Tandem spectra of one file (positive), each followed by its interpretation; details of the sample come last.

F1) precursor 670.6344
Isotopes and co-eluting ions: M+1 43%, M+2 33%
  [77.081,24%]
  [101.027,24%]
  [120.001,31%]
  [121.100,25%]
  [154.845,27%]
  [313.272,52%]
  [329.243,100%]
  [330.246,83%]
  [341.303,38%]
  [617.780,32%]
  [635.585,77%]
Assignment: Ion formula probably C41H84NO5+. Retention time: 14.8 min. CE 25.

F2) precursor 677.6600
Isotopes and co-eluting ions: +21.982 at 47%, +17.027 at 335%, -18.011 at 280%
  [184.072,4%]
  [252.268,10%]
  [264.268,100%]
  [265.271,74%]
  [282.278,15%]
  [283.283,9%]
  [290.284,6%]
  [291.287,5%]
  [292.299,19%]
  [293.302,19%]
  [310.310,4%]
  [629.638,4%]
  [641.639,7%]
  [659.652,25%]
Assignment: A weak lead: Cer 44:2;O2, C44H85NO3, [M+H]+. The selected precursor is its M+1 isotope peak. Confidence 0.58. Retention time: 15.1 min. CE 25.

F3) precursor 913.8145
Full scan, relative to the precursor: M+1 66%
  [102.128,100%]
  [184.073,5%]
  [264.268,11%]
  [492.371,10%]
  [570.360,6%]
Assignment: Likely formula C54H105NO8 ([M+NH4]+, ion C54H109N2O8+). Confidence 0.76. Retention time: 14.2 min. CE 25.
Fragment ions: 102.128 C6H16N+ | 264.268 C18H34N+

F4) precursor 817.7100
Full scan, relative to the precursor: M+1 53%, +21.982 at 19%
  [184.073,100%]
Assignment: Likely formula C47H97N2O6P ([M+H]+, ion C47H98N2O6P+). Class: Sphingolipids. Confidence 0.89. Retention time: 14.3 min. CE 25.
Fragment ions: 184.073 C5H15NO4P+

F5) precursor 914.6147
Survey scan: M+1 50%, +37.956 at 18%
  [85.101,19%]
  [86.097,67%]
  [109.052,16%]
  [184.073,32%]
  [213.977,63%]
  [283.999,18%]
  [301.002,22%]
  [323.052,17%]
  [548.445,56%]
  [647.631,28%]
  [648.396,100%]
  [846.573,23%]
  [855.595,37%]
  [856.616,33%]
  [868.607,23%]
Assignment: Low-mass fragments fit 86.097 C5H12N+, 85.101 C6H13+. No confident formula. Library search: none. Retention time: 14.5 min. CE 25.

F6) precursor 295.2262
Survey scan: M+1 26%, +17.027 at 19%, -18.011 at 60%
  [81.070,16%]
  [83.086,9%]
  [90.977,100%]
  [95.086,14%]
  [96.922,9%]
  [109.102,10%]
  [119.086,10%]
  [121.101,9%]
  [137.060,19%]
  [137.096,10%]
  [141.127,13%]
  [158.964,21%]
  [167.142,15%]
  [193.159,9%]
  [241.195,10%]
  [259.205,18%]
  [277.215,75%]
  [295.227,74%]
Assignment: Likely formula C18H30O3 ([M+H]+, ion C18H31O3+). Retention time: 14.3 min. CE 25.

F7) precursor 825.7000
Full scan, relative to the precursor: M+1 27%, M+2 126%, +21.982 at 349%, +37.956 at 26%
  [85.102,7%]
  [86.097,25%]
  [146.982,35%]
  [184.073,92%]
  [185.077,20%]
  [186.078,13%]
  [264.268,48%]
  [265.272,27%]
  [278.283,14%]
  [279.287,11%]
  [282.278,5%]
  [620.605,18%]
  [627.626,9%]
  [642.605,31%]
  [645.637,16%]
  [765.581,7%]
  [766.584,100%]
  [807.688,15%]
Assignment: Precursor loses C6H12O6 to 645.637. Low-mass fragments fit 86.097 C5H12N+, 85.102 C6H13+. No confident formula. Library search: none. Retention time: 13.6 min. CE 25.

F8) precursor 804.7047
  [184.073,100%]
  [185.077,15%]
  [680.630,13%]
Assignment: Lipid SM 41:0;O2 (C46H95N2O6P, [M+H]+); chains and positions are not fixed. The selected precursor is its M+1 isotope peak. Confidence 0.90. Retention time: 13.8 min. CE 25.

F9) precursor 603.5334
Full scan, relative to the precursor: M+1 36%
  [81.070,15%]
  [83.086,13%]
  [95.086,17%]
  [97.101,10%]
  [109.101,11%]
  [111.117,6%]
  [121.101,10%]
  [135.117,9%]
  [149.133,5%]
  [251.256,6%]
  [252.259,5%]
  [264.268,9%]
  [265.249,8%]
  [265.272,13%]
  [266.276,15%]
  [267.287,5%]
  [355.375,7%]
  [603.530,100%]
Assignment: Low-mass fragments fit 149.133 C11H17+, 135.117 C10H15+, 121.101 C9H13+, 111.117 C8H15+, 109.101 C8H13+, 97.101 C7H13+, 95.086 C7H11+, 83.086 C6H11+, 81.070 C6H9+. No confident formula. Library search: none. Retention time: 14.6 min. CE 25.

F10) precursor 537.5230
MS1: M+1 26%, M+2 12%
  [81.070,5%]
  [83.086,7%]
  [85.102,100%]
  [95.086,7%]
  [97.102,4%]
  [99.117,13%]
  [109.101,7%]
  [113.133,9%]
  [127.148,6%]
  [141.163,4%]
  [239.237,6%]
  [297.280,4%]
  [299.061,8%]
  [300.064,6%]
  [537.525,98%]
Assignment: Ion formula probably C35H69O3+. This ion alone may not settle the call. Confidence 0.66. Retention time: 13.7 min. CE 25.
Fragment ions: 81.070 C6H9+ | 83.086 C6H11+ | 85.102 C6H13+ | 95.086 C7H11+ | 97.102 C7H13+ | 99.117 C7H15+ | 109.101 C8H13+ | 113.133 C8H17+ | 127.148 C9H19+ | 141.163 C10H21+ | 239.237 C16H31O+ | 297.280 C19H37O2+ | 537.525 C35H69O3+ precursor

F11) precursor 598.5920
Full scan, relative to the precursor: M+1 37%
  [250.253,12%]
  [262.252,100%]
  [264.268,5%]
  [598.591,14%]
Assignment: Likely formula C41H79NO3 ([M+H-2H2O]+, ion C41H76NO+). This scan alone may not settle the call. Confidence 0.82. Retention time: 13.7 min. CE 25.
Fragment ions: 250.253 C17H32N+ | 262.252 C18H32N+ | 264.268 C18H34N+ | 598.591 C41H76NO+ precursor

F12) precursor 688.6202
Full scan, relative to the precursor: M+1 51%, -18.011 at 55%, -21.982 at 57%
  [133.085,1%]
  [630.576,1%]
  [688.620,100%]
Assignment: The ion is C42H83NNaO4+. This ion alone may not settle the call. Retention time: 13.6 min. CE 25.

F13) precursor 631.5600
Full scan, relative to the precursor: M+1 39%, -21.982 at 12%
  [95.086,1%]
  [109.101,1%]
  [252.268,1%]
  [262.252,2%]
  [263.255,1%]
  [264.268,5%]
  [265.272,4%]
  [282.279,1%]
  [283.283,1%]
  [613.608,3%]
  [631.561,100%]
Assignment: Low-mass fragments fit 109.101 C8H13+, 95.086 C7H11+. No confident formula. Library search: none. Retention time: 14.9 min. CE 25.

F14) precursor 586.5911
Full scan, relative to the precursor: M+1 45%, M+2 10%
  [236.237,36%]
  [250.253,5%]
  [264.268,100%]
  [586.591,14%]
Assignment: Likely formula C40H79NO3 ([M+H-2H2O]+, ion C40H76NO+). Class: Sphingolipids. Confidence 0.86. Retention time: 14.2 min. CE 25.
Fragment ions: 236.237 C16H30N+ | 250.253 C17H32N+ | 264.268 C18H34N+ | 586.591 C40H76NO+ precursor

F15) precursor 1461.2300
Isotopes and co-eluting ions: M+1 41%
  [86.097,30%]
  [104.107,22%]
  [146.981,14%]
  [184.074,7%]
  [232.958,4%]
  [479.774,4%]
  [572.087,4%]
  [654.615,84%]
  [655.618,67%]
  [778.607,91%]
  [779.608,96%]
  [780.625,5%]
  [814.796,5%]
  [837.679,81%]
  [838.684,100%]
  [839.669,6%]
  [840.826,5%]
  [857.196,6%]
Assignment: Low-mass fragments fit 104.107 C5H14NO+, 86.097 C5H12N+. Possible markers: 104.107 (choline). No confident formula. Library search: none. Retention time: 13.9 min. CE 25.

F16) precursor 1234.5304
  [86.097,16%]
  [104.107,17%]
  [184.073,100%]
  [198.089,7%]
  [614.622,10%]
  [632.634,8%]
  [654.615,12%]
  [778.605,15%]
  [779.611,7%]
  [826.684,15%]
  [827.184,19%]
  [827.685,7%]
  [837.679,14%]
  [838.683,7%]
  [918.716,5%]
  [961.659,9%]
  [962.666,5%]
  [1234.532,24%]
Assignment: Low-mass fragments fit 104.107 C5H14NO+, 86.097 C5H12N+. Possible markers: 104.107 (choline). No confident formula. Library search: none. Retention time: 13.9 min. CE 25.

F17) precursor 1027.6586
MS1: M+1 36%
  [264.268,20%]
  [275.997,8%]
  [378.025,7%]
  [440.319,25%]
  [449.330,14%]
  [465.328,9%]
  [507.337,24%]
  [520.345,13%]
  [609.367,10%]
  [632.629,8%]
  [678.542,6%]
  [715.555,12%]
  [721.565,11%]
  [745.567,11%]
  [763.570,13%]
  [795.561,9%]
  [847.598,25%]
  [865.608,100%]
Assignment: Precursor loses C6H10O5 to 865.608, C6H12O6 to 847.598. No confident formula. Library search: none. Retention time: 13.8 min. CE 25.

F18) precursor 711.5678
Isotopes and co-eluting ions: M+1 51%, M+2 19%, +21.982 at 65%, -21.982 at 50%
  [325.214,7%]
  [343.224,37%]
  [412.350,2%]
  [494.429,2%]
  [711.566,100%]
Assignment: A weak lead: CE 20:4;O, C47H76O3, [M+Na]+. Confidence 0.65. Retention time: 14.9 min. CE 25.
Fragment ions: 325.214 C20H30NaO2+ | 343.224 C20H32NaO3+ | 711.566 C47H76NaO3+ precursor

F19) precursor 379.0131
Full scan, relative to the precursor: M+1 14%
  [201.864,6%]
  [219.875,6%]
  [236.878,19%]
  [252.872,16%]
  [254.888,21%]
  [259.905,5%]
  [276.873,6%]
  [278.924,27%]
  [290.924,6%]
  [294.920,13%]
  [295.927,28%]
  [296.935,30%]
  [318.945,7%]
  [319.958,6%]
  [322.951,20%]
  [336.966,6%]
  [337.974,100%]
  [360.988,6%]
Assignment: Likely inorganic or metal-containing ion. Confidence 0.80. Retention time: 14.5 min. CE 25.

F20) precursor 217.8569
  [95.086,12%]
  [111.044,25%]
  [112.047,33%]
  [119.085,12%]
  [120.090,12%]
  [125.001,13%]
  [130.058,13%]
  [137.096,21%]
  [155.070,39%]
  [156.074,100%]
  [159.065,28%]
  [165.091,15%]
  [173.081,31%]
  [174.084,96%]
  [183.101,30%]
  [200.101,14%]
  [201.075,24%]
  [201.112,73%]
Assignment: No confident formula. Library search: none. Retention time: 13.8 min. CE 25.

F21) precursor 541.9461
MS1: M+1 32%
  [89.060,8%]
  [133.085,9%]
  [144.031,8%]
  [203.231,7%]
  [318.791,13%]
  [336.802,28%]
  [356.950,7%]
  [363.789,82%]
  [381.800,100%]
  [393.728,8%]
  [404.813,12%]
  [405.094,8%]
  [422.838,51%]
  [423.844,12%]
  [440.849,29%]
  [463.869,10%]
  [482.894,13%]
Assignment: Likely inorganic or metal-containing ion. Confidence 0.80. Retention time: 14.3 min. CE 25.

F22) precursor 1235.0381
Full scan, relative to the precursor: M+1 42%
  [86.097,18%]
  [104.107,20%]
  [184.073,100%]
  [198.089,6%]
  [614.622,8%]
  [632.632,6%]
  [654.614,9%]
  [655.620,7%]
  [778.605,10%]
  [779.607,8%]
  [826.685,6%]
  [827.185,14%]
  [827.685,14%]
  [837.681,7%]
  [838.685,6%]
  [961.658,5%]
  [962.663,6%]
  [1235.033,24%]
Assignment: Low-mass fragments fit 104.107 C5H14NO+, 86.097 C5H12N+. Possible markers: 104.107 (choline). No confident formula. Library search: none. Retention time: 13.9 min. CE 25.

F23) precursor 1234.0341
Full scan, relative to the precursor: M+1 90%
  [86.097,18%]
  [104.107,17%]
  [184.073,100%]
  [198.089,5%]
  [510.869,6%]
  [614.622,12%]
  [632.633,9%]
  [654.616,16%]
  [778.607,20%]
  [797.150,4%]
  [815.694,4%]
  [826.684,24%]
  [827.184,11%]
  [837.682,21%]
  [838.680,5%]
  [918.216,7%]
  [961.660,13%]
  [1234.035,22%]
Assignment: Low-mass fragments fit 104.107 C5H14NO+, 86.097 C5H12N+. Possible markers: 104.107 (choline). No confident formula. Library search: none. Retention time: 13.8 min. CE 25.

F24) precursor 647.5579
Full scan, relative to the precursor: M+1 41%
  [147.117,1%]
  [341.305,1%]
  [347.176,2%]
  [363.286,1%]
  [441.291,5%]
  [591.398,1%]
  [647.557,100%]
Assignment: The ion is C39H76NaO5+. This ion alone may not settle the call. Retention time: 14.9 min. CE 25.

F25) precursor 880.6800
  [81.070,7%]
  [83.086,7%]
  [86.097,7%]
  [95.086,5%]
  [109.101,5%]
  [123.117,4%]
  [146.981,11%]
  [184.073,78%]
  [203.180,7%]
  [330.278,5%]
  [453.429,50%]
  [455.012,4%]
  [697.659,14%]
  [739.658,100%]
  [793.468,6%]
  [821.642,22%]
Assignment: Low-mass fragments fit 109.101 C8H13+, 95.086 C7H11+, 86.097 C5H12N+, 83.086 C6H11+, 81.070 C6H9+. No confident formula. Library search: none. Retention time: 15.1 min. CE 25.

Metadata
Organism: Homo sapiens
Mass spectrometer: ABI Sciex 6600 TripleTOF
Study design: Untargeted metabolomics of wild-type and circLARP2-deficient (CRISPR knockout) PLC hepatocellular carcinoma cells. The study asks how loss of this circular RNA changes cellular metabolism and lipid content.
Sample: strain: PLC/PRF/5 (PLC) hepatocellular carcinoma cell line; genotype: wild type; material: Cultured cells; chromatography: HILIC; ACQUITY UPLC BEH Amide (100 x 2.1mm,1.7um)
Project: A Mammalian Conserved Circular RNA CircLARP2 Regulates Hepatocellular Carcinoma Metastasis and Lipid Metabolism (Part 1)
